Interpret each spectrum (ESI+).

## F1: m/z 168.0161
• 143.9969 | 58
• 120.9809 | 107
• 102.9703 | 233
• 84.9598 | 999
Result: Likely inorganic or metal-containing ion. RT = 1.8 min

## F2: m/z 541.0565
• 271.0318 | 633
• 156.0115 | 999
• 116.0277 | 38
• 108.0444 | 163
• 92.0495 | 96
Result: Possibly a dimer of the ion at 271.0318. Small ions: 108.0444 C6H6NO+, 92.0495 C6H6N+. Formula: undetermined. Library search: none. RT = 1.9 min

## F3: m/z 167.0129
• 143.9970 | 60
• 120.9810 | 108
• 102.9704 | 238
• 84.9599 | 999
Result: Likely inorganic or metal-containing ion. RT = 2.0 min

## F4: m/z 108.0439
• 108.0445 | 999 <C6H6NO+ precursor>
• 97.0081 | 18
• 88.0043 | 20
• 86.0066 | 132
• 81.0530 | 19
• 81.0337 | 70 <C5H5O+ (loss of HCN)>
• 80.0497 | 582 <C5H6N+ (loss of CO)>
• 56.9653 | 34
• 53.0391 | 43 <C4H5+ (loss of C2HNO)>
Result: Best ion formula, uncertain: C6H6NO+. Possibly formed in the source. RT = 1.9 min

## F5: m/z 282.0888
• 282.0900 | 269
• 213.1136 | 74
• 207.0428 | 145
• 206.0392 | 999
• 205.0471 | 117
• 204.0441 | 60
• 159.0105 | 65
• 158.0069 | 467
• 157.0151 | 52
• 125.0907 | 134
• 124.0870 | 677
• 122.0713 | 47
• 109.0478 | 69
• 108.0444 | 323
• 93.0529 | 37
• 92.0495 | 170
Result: Small ions: 124.0870 C6H10N3+, 108.0444 C6H6NO+, 92.0495 C6H6N+. Formula: undetermined. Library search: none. RT = 1.9 min

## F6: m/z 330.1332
• 330.1339 | 316 <C18H20NO5+ precursor>
• 287.1470 | 54
• 286.1438 | 914 <C17H20NO3+ (loss of CO2)>
• 284.0895 | 45
• 240.1019 | 999 <C15H14NO2+ (loss of C3H6O3)>
• 219.0603 | 34
• 198.0915 | 416 <C13H12NO+>
• 84.9599 | 37
• 80.9481 | 62
• 76.9004 | 31
• 59.0608 | 279
Result: Likely formula C18H19NO5 ([M+H]+, ion C18H20NO5+). RT = 2.0 min

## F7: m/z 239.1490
• 235.7896 | 52
• 223.1526 | 60
• 195.1226 | 238 <C8H19O5+ (loss of C2H4O)>
• 184.0102 | 52
• 150.0628 | 56
• 149.0601 | 58
• 144.9472 | 51
• 133.0862 | 425 <C6H13O3+>
• 120.9071 | 50
• 117.0912 | 89 <C6H13O2+>
• 89.0597 | 999 <C4H9O2+>
• 84.9600 | 109
• 73.0645 | 51 <C4H9O+>
• 73.0287 | 61 <C3H5O2+>
• 59.0497 | 92 <C3H7O+>
Result: Likely pentaethylene glycol, OCCOCCOCCOCCOCCO or a close isomer (C10H22O6, [M+H]+). Likely class: Organooxygen compounds. RT = 1.8 min.
Structure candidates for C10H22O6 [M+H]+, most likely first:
  pentaethylene glycol, OCCOCCOCCOCCOCCO, p=0.40
  not listed, p=0.60

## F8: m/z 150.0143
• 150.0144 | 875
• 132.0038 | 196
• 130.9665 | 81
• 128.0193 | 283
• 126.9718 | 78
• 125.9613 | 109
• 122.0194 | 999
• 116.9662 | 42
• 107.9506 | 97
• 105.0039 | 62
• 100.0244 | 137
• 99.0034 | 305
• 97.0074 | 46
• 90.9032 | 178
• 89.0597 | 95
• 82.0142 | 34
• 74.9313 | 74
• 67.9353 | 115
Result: Neutral losses: H2O to 132.0038, CO to 122.0194. Formula: undetermined. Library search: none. RT = 2.0 min

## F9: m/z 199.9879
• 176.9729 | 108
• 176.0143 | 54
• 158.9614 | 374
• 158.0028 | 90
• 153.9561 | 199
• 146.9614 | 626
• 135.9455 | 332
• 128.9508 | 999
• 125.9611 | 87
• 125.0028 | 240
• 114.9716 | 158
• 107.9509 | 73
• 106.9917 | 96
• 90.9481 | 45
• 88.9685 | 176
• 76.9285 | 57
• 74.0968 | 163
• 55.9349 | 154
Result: Likely inorganic or metal-containing ion. RT = 1.8 min

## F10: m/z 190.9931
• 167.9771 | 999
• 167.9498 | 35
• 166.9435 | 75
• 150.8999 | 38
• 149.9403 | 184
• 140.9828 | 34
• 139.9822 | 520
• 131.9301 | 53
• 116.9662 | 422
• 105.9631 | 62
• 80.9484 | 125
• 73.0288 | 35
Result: Likely inorganic or metal-containing ion. RT = 1.8 min

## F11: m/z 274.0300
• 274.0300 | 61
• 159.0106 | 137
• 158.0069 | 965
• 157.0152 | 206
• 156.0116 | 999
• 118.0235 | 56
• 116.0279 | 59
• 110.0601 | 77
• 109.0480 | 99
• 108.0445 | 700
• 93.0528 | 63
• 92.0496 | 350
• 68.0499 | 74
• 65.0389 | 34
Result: Small ions: 108.0445 C6H6NO+, 92.0496 C6H6N+, 68.0499 C4H6N+. Formula: undetermined. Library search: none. RT = 1.9 min

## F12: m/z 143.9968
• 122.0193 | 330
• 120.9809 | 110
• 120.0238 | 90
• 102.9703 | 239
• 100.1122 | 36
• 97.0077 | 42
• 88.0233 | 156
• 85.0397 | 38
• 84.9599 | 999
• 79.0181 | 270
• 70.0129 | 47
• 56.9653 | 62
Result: Likely inorganic or metal-containing ion. A better scan would help confirm this. RT = 1.9 min

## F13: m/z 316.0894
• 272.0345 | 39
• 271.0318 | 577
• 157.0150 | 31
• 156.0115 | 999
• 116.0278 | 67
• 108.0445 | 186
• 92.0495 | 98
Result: Neutral losses: C2H7N to 271.0318. Small ions: 108.0445 C6H6NO+, 92.0495 C6H6N+. Formula: undetermined. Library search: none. RT = 1.9 min

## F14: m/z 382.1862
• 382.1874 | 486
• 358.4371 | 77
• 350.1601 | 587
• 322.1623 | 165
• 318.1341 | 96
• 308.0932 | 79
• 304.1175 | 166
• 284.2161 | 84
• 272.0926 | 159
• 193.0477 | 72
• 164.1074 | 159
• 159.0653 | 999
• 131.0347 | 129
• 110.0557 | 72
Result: Neutral losses: CH4O to 350.1601. Small ions: 164.1074 C10H14NO+. Formula: undetermined. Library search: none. RT = 2.0 min

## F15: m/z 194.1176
• 194.1178 | 999 <C11H16NO2+ precursor>
• 136.0472 | 20
• 135.0441 | 539 <C8H7O2+ (loss of C3H9N)>
• 120.0808 | 19
• 107.0492 | 28 <C7H7O+ (loss of C4H9NO)>
• 89.0598 | 30
• 58.0656 | 174 <C3H8N+>
Result: Likely formula C11H16NO2 ([M]+, ion C11H16NO2+). RT = 2.0 min.
Structure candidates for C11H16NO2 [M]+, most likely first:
  (4-carboxyphenyl)methyl-trimethylazanium, C[N+](C)(C)Cc1ccc(C(=O)O)cc1, p=0.57
  (3-carboxyphenyl)methyl-trimethylazanium, C[N+](C)(C)Cc1cccc(C(=O)O)c1, p=0.06
  not listed, p=0.37

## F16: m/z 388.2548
• 371.2290 | 190 <C16H35O9+ (loss of NH3)>
• 271.0348 | 34
• 241.9060 | 32
• 223.1680 | 38
• 177.1122 | 181 <C8H17O4+ (*CCOCCOCCOCCO)>
• 156.0123 | 61
• 133.0859 | 614 <C6H13O3+ (*CCOCCOCCO)>
• 89.0598 | 999 <C4H9O2+ (*CCOCCO)>
• 80.9479 | 39
Result: [M+NH4]+ of C16H34O9, probably Octaethylene glycol, OCCOCCOCCOCCOCCOCCOCCOCCO. Likely class: Organooxygen compounds. RT = 1.8 min.
Structure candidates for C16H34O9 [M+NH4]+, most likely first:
  Octaethylene glycol, OCCOCCOCCOCCOCCOCCOCCOCCO, p=0.89
  not listed, p=0.11

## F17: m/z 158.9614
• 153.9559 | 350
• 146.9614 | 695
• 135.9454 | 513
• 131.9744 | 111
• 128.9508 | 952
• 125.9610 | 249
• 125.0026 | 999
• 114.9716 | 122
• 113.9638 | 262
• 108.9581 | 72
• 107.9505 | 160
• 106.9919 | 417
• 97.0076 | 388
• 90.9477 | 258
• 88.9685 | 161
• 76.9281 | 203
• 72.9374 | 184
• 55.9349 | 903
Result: Likely inorganic or metal-containing ion. RT = 1.8 min

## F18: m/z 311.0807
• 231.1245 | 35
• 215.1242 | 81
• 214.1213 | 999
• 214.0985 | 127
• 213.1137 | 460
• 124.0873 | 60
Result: Ranked ion formulas (unconfirmed): C12H15N4O4S+ 0.70. The first would be C12H14N4O4S as [M+H]+. If C12H15N4O4S+: fragments: 214.0985 C12H12N3O+, 213.1137 C12H13N4+, 124.0873 C6H10N3+. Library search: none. RT = 1.9 min

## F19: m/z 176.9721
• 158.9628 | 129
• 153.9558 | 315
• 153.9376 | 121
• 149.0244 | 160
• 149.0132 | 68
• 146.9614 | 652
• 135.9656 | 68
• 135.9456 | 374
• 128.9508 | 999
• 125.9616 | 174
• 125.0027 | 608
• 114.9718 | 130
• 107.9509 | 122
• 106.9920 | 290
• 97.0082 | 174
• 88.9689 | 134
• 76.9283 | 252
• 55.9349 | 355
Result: Likely inorganic or metal-containing ion. RT = 2.0 min

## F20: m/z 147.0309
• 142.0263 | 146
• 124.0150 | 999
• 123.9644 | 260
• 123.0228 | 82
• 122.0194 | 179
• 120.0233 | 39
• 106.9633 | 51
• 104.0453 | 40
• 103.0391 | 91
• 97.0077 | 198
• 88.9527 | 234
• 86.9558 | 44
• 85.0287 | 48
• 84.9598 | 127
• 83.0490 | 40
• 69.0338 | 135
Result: Small ions: 103.0391 C4H7O3+, 69.0338 C4H5O+. Formula: undetermined. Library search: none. RT = 1.8 min

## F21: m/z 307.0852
• 307.0855 | 999 <C13H15N4O3S+ precursor>
• 241.1085 | 141 <C13H13N4O+ (loss of H2O2S)>
• 205.0478 | 14
• 204.0440 | 349 <C6H10N3O3S+>
• 186.0332 | 12
• 184.0065 | 217 <C7H6NO3S+ (*S(=O)(=O)c1ccc(NC=O)cc1)>
• 148.0506 | 101 <C7H6N3O+>
• 138.0549 | 28 <C7H8NO2+>
• 136.0394 | 90 <C7H6NO2+>
• 124.0871 | 304 <C6H10N3+ (*Nc1nc(C)cc(C)n1)>
• 123.0792 | 93 <C6H9N3+•>
• 122.0714 | 20 <C6H8N3+ (*Nc1nc(C)cc(C)n1)>
• 120.0445 | 70 <C7H6NO+ (*c1ccc(NC=O)cc1)>
• 108.0444 | 20 <C6H6NO+>
• 96.0682 | 11
• 93.0336 | 39 <C6H5O+>
• 65.0390 | 32 <C5H5+>
Result: [M+H]+ of C13H14N4O3S, probably Cc1cc(C)nc(NS(=O)(=O)c2ccc(NC=O)cc2)n1. Likely class: Benzene and substituted derivatives. RT = 1.8 min.
Structure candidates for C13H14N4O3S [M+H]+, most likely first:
  Cc1cc(C)nc(NS(=O)(=O)c2ccc(NC=O)cc2)n1, p=0.73
  not listed, p=0.27

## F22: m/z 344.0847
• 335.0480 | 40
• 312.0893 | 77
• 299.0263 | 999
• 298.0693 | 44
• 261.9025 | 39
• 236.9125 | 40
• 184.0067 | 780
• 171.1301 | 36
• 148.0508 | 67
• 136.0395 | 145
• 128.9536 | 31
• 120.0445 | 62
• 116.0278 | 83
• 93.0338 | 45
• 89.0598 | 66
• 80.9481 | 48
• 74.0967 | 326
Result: Small ions: 89.0598 C4H9O2+, 74.0967 C4H12N+. Ranked ion formulas (unconfirmed): C14H13F3N3O4+ 0.29. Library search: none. RT = 2.1 min

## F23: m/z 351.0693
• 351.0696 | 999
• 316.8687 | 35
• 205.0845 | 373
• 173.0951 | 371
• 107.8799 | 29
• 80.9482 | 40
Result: Ranked ion formulas (unconfirmed): C10H16N4O8P+ 0.21. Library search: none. RT = 2.0 min

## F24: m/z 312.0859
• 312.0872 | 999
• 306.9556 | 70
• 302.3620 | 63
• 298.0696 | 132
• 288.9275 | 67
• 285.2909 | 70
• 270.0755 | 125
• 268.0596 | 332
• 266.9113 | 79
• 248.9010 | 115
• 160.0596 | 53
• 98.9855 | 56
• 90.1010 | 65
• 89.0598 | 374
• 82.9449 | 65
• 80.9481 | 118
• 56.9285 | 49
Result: Neutral losses: C2H2O to 270.0755. Small ions: 89.0598 C4H9O2+. Possible markers: 89.0598 (polyethylene glycol unit). Formula: undetermined. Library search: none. RT = 1.8 min

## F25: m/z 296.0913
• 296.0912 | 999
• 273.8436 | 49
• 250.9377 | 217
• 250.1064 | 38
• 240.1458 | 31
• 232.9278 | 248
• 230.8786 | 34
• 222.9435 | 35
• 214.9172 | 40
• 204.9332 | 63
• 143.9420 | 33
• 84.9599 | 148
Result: Likely inorganic or metal-containing ion. RT = 2.0 min

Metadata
Mass spectrometer: Q Exactive
Preparation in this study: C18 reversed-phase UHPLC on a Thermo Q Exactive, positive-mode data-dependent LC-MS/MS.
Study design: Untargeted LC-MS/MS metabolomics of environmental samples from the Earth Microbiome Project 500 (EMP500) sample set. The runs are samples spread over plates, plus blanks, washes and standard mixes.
Run type: standard
Method: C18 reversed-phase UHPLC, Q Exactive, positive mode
Material: standard mix
Title: EMP 500 Metabolomics
